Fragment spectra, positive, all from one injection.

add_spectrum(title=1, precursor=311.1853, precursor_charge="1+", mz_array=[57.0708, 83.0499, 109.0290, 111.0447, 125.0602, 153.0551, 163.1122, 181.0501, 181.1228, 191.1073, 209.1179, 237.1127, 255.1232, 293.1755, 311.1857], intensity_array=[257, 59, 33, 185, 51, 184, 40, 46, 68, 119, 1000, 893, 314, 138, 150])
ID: Precursor loses H2O to 293.1755, C4H8 to 255.1232. Ion C17H27O5+, likely [M+H]+ of C17H26O5; structure open. Estimated probability 0.90. tR 168 s.

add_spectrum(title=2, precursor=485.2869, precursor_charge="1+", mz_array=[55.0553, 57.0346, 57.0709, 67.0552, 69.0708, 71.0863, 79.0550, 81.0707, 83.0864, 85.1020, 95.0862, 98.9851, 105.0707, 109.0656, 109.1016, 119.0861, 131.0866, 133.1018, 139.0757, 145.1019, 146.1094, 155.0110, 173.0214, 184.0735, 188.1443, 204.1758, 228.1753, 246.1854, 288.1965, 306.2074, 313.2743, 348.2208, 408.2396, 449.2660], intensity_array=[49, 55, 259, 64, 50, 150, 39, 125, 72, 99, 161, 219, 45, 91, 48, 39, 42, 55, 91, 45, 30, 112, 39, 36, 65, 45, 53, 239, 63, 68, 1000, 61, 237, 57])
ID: Ion formula probably C22H46O9P+. tR 169 s.

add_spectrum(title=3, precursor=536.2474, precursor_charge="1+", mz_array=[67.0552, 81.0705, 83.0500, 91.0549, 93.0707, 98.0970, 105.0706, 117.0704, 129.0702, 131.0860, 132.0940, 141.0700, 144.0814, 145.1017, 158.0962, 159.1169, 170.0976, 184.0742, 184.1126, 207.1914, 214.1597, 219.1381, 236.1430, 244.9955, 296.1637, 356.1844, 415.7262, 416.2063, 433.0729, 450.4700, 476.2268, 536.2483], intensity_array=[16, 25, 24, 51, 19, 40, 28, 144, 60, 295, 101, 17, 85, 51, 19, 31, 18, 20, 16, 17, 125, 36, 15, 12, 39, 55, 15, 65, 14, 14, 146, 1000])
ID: Small ions: 144.0814 C10H10N+, 131.0860 C10H11+, 117.0704 C9H9+. Candidate ion formulas, none certain: C25H39NNaO10+ (score 0.20, explains 90%). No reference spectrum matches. tR 170 s.

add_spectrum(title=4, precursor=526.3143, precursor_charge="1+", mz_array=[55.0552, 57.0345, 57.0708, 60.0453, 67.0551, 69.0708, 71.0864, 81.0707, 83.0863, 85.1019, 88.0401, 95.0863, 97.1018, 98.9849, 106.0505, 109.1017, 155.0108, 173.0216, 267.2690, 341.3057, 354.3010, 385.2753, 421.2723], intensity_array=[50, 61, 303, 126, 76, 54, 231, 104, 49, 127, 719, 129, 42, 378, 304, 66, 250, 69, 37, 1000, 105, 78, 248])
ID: Composition C24H49NO9P+; not identified further. Likely class: Glycerophospholipids. Estimated probability 1.00. tR 175 s.

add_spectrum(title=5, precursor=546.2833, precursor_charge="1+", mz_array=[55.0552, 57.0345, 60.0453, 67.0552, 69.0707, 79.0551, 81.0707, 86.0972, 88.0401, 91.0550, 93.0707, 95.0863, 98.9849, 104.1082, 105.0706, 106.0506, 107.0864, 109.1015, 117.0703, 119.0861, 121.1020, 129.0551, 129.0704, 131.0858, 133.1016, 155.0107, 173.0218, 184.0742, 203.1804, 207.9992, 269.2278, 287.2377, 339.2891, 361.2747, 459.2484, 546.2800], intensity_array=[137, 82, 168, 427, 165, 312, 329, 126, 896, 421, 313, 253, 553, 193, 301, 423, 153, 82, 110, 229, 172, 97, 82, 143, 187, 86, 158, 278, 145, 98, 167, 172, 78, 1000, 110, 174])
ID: Probably LPS 20:4, C26H44NO9P, as [M+H]+. Estimated probability 0.90. tR 175 s.

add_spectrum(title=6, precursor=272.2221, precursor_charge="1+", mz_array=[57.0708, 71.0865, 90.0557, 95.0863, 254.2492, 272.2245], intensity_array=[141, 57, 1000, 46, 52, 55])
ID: Ion C15H30NO3+, likely [M+H]+ of C15H29NO3; structure open. Likely class: Carboxylic acids and derivatives. Estimated probability 0.97. tR 177 s.
Structure candidates for C15H29NO3 [M+H]+, most likely first: 2-(dodecanoylamino)propanoic acid, CCCCCCCCCCCC(=O)NC(C)C(=O)O, p=30%; N-Dodecanoyl-N-methylglycine, CCCCCCCCCCCC(=O)N(C)CC(=O)O, p=13%; something else, p=57%

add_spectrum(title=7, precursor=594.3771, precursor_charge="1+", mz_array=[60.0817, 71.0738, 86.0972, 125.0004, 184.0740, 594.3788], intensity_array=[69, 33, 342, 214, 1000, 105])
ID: Probably PC 21:1;O, C29H57NO9P, as [M]+. Estimated probability 0.85. tR 178 s.

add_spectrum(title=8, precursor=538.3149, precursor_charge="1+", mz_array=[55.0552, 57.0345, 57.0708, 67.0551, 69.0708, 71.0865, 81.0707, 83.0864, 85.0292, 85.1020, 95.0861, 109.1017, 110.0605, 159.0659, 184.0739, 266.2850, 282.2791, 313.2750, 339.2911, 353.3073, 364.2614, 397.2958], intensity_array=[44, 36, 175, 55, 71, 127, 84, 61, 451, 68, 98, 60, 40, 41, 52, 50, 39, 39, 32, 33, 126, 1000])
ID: Ion formula probably C25H49NO9P+. Likely class: Glycerophospholipids. Estimated probability 0.82. tR 178 s.

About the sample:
Acquired on: Q Exactive Plus
Sample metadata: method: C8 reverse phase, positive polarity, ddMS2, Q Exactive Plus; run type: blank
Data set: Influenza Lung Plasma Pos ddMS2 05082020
